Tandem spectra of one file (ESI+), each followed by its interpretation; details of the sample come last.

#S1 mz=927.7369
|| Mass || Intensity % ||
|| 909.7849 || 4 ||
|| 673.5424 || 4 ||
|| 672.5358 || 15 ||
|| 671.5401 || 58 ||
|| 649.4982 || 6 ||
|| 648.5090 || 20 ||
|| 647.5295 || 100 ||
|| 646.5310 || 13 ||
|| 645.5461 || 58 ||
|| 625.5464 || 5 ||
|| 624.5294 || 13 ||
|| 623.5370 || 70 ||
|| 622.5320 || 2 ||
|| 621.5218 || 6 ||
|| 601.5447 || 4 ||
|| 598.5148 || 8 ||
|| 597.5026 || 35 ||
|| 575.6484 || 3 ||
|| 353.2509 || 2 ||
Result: The ion is C59H100NaO6+. This scan alone may not settle the call. Observed at 1626 s.
Peak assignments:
  671.5401: C46H71O3+
  645.5461: C41H73O5+

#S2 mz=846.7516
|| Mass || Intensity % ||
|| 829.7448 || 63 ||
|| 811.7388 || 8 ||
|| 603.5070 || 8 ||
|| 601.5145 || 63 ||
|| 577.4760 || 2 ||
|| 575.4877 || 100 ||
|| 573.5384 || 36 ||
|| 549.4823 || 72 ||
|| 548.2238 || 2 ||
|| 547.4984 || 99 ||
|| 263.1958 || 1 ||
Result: The ion is C53H100NO6+. This scan alone may not settle the call. Observed at 1628 s.

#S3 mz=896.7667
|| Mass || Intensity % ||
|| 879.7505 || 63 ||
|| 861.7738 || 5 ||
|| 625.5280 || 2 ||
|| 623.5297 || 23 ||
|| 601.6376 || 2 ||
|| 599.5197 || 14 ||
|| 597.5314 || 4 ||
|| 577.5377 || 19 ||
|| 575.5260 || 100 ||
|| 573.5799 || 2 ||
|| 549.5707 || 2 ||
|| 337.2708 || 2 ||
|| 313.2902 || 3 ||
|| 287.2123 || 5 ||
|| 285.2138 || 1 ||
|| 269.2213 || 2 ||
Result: The ion is C57H102NO6+. This scan alone may not settle the call. Observed at 1630 s.

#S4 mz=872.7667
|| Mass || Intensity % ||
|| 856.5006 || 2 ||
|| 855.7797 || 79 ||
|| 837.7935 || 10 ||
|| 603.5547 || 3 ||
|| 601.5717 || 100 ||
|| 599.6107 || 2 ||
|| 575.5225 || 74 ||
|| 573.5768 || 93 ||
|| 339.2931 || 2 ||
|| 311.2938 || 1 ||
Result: The ion is C55H102NO6+. This scan alone may not settle the call. Observed at 1630 s.

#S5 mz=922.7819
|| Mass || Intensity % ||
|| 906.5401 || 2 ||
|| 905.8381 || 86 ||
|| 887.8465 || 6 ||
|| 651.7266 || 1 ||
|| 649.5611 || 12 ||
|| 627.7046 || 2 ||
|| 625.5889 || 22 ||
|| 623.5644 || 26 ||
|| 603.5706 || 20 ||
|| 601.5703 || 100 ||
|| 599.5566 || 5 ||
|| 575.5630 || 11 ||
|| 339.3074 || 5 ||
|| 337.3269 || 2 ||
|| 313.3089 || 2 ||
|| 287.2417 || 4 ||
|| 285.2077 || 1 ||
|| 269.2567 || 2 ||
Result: Tentative composition C59H104NO6+. Observed at 1632 s.
Peak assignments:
  649.5611: C40H75NO5+•
  625.5889: C43H77O2+
  623.5644: C42H73NO2+•
  603.5706: C40H75O3+
  601.5703: C44H73+
  599.5566: C44H71+

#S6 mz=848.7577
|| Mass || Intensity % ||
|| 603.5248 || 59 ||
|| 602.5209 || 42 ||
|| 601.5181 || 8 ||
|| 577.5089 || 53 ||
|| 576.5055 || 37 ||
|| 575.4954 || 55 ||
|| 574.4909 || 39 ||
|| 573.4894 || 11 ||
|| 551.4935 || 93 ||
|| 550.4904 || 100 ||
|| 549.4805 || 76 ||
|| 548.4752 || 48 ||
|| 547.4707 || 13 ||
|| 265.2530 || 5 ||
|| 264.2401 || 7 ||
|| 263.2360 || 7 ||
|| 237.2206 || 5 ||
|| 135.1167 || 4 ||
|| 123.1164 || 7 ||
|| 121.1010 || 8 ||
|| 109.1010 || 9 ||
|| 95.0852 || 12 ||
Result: The ion is C53H100NO6+. The selected precursor is its M+2 isotope peak. Observed at 1632 s.

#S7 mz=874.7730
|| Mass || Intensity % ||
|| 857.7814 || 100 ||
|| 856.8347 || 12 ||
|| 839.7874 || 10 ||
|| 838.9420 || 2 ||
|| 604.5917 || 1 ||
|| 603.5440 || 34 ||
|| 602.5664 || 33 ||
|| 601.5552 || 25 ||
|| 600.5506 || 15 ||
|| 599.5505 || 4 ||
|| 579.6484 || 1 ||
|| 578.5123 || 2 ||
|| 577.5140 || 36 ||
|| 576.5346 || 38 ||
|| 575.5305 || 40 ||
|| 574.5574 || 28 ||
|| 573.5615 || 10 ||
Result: Tentative composition C55H102NO6+. The selected precursor is its M+2 isotope peak. Observed at 1632 s.

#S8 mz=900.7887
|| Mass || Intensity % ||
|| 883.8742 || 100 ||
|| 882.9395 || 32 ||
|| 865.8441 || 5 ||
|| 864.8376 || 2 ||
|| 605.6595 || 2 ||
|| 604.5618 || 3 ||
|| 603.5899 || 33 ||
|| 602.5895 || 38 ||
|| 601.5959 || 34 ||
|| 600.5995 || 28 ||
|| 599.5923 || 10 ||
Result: Tentative composition C57H104NO6+. The selected precursor is its M+2 isotope peak. Observed at 1634 s.

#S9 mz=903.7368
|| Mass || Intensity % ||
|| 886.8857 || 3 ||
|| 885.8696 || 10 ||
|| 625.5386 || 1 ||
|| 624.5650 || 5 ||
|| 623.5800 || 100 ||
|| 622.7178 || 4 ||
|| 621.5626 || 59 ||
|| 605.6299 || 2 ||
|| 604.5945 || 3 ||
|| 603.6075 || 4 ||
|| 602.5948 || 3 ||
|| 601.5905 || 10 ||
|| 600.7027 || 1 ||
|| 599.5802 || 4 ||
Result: Tentative composition C57H100NaO6+. This scan alone may not settle the call. Observed at 1636 s.

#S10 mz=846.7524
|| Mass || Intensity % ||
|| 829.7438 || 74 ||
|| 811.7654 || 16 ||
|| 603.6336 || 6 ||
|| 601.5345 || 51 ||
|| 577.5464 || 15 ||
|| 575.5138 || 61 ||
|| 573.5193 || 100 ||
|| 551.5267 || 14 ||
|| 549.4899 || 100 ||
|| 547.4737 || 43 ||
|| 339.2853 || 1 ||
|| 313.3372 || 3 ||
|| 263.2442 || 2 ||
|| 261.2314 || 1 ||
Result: Tentative composition C53H100NO6+. Observed at 1638 s.

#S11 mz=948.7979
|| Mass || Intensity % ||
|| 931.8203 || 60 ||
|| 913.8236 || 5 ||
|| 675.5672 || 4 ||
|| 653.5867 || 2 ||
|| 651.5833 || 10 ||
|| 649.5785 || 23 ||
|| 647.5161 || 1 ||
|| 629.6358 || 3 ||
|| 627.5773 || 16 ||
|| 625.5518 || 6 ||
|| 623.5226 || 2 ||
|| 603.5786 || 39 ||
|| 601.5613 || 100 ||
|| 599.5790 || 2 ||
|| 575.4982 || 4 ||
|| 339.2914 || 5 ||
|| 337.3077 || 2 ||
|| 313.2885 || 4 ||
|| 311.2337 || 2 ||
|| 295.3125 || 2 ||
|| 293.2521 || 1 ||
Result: Tentative composition C61H106NO6+. Likely class: Glycerolipids. Observed at 1638 s.
Peak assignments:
  313.2885: C23H37+

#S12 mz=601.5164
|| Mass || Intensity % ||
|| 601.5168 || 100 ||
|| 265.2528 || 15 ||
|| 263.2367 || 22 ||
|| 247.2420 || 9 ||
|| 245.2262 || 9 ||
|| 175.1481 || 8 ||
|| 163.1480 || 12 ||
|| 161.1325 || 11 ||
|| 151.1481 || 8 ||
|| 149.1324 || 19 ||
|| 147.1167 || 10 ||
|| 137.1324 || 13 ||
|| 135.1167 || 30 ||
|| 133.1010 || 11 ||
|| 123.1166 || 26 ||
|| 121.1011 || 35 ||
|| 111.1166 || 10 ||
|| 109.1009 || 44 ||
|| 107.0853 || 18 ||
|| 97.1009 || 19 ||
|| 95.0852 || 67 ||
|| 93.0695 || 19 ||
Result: Ion C39H69O4+, likely [M+H-H2O]+ of C39H70O5; structure open. Observed at 1638 s.
Peak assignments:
  601.5168: C39H69O4+ (precursor)
  265.2528: C18H33O+
  263.2367: C18H31O+
  247.2420: C18H31+
  245.2262: C18H29+
  175.1481: C13H19+
  163.1480: C12H19+
  161.1325: C12H17+
  151.1481: C11H19+
  149.1324: C11H17+
  147.1167: C11H15+
  137.1324: C10H17+
  135.1167: C10H15+
  133.1010: C10H13+
  123.1166: C9H15+
  121.1011: C9H13+
  111.1166: C8H15+
  109.1009: C8H13+
  107.0853: C8H11+
  97.1009: C7H13+
  95.0852: C7H11+
  93.0695: C7H9+

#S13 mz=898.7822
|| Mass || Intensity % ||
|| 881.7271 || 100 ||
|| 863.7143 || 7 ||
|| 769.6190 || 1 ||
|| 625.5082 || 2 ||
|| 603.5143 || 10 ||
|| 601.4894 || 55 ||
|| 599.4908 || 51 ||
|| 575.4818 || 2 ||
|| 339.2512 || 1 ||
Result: Tentative composition C57H104NO6+. Much of the strong signal is not assigned to this ion. Observed at 1640 s.

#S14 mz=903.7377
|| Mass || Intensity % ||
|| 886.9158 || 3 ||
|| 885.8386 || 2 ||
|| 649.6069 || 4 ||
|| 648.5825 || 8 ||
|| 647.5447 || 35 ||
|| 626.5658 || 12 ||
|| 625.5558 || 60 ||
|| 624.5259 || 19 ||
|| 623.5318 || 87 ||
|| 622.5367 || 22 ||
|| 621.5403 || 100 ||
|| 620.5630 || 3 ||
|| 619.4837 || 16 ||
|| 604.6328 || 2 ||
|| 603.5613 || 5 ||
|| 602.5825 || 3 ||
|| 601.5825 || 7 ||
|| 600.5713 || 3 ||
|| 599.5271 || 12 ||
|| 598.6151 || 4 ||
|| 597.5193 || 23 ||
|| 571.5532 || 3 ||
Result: Ion C57H100NaO6+, likely [M+Na]+ of C57H100O6; structure open. This scan alone may not settle the call. Observed at 1646 s.
Peak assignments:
  625.5558: C42H73O3+
  621.5403: C37H74NaO5+
  597.5193: C38H70NaO3+

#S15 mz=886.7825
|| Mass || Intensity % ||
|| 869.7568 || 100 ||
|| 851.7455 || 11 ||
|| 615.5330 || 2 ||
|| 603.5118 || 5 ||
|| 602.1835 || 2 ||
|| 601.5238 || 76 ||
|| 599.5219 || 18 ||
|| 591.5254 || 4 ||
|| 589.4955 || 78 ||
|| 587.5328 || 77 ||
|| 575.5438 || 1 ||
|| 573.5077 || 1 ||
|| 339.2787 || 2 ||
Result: Ion C56H104NO6+, likely [M+NH4]+ of C56H100O6; structure open. Observed at 1646 s.

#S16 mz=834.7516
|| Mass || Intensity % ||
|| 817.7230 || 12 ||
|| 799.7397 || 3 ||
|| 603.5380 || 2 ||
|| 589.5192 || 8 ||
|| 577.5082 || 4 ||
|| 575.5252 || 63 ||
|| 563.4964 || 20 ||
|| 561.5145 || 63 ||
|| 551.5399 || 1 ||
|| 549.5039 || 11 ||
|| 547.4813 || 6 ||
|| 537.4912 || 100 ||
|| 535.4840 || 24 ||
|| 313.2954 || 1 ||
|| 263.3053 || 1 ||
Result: The ion is C52H100NO6+. Observed at 1647 s.

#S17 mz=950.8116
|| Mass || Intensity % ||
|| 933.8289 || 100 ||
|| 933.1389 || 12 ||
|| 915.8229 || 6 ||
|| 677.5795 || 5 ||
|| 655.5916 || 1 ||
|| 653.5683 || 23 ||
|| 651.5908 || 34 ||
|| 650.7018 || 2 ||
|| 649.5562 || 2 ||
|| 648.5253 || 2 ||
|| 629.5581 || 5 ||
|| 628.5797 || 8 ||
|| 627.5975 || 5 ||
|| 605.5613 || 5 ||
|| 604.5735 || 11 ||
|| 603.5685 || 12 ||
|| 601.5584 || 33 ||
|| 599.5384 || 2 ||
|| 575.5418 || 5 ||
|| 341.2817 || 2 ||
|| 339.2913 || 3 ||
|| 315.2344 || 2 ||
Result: Tentative composition C61H108NO6+. This scan alone may not settle the call. Observed at 1648 s.

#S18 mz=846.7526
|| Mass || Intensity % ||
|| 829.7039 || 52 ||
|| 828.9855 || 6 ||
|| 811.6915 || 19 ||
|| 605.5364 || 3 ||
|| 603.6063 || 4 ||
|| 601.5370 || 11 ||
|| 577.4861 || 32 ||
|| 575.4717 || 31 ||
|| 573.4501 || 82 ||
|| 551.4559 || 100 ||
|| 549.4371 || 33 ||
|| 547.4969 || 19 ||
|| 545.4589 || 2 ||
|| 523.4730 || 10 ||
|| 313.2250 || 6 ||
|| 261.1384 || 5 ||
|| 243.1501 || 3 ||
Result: Tentative composition C53H100NO6+. Observed at 1649 s.

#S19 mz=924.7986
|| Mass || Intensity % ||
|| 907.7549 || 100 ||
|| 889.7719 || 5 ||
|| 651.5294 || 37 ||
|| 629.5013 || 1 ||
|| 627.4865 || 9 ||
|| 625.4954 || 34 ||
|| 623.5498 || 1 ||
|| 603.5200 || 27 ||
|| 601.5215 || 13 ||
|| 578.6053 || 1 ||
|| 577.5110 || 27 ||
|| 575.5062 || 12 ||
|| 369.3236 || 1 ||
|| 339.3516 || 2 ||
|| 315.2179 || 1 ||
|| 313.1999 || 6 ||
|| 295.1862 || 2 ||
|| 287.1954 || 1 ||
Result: The ion is C59H106NO6+. This scan alone may not settle the call. Observed at 1650 s.

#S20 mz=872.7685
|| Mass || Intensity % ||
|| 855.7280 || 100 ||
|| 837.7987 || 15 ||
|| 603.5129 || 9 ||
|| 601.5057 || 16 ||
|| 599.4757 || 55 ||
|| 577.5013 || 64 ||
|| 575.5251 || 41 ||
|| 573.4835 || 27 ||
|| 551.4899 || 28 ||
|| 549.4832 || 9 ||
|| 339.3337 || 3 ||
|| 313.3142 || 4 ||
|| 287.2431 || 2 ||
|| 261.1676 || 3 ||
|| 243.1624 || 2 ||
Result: The ion is C55H102NO6+. Observed at 1651 s.

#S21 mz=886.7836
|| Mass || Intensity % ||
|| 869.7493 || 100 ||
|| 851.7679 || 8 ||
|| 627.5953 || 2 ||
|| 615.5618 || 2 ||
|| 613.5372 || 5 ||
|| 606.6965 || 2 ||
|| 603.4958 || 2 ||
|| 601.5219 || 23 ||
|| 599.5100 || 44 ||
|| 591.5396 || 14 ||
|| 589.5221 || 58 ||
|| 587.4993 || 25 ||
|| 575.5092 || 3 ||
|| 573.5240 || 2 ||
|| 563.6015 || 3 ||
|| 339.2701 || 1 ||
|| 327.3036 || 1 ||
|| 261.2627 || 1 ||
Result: The ion is C56H104NO6+. Observed at 1655 s.

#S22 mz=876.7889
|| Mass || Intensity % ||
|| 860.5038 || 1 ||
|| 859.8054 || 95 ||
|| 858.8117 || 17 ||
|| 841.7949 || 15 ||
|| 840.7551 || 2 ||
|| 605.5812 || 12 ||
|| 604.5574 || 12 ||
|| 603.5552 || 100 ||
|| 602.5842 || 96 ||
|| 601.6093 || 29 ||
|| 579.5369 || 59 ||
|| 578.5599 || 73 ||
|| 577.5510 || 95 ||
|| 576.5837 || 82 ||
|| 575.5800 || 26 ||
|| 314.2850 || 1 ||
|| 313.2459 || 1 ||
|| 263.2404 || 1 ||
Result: Tentative composition C55H104NO6+. The selected precursor is its M+2 isotope peak. Observed at 1659 s.

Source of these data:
Organism: Homo sapiens
Instrument: LTQ Velos ETD
Clinical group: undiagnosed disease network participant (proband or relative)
Method: LC-MS/MS lipidomics positive mode
Material: blood plasma
Title: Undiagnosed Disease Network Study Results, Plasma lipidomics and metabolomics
